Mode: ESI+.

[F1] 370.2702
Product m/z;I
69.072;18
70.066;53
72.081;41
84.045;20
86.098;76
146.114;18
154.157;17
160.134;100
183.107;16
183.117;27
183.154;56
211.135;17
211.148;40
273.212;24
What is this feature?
By mass alone: 160.134 C8H18NO2+, 84.045 C4H6NO+, 72.081 C4H10N+, 70.066 C4H8N+. Commonly read as 84.045 (glutamate or glutamine fragment), 70.066 (proline immonium), though other structures fit. Retention time: 17.3 min.

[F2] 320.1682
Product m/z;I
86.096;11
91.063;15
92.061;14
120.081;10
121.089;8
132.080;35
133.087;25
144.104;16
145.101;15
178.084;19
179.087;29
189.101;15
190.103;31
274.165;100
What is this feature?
Losses from the precursor: CH2O2 to 274.165. Ion formula probably C17H23N2O4+. The selected precursor is its M+1 isotope peak. Retention time: 17.3 min.

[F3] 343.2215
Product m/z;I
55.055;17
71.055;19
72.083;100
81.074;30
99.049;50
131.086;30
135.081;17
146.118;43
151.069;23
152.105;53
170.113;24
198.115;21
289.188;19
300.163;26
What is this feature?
Ion formula probably C17H31N2O5+. Much of the strong signal is not assigned to this ion. Retention time: 17.3 min.

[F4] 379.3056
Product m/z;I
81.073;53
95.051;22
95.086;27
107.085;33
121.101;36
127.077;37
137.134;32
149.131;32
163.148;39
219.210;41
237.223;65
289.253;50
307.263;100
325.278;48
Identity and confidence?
By mass alone: 163.148 C12H19+, 127.077 C7H11O2+, 121.101 C9H13+, 95.086 C7H11+. Retention time: 17.2 min.

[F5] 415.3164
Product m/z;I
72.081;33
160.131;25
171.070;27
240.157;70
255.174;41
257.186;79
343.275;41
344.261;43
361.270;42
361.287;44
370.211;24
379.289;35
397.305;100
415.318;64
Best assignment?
Losses from the precursor: H2O to 397.305, 3 H2O to 361.287. By mass alone: 72.081 C4H10N+. Retention time: 17.3 min.

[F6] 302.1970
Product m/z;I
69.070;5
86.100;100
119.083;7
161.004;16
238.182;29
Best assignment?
Losses from the precursor: CH2O2 + H2O to 238.182. By mass alone: 69.070 C5H9+. Retention time: 17.3 min.

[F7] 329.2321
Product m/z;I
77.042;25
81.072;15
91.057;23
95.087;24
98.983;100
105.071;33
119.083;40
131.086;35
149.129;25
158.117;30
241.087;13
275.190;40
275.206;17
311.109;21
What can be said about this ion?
Ion formula probably C18H33O5+. This spectrum alone may not be enough to confirm it. Much of the strong signal is not assigned to this ion. Retention time: 17.3 min.

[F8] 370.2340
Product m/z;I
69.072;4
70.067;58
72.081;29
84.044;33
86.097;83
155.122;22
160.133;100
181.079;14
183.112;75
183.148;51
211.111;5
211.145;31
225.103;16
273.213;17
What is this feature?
By mass alone: 86.097 C5H12N+, 84.044 C4H6NO+, 72.081 C4H10N+. Commonly read as 86.097 (leucine or isoleucine immonium), 84.044 (glutamate or glutamine fragment), though other structures fit. Retention time: 17.3 min.

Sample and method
Source given for the study: vinegar
Instrument: Agilent 5977B,  TripleTOF5600
Sample: material: commercial vinegar
Study: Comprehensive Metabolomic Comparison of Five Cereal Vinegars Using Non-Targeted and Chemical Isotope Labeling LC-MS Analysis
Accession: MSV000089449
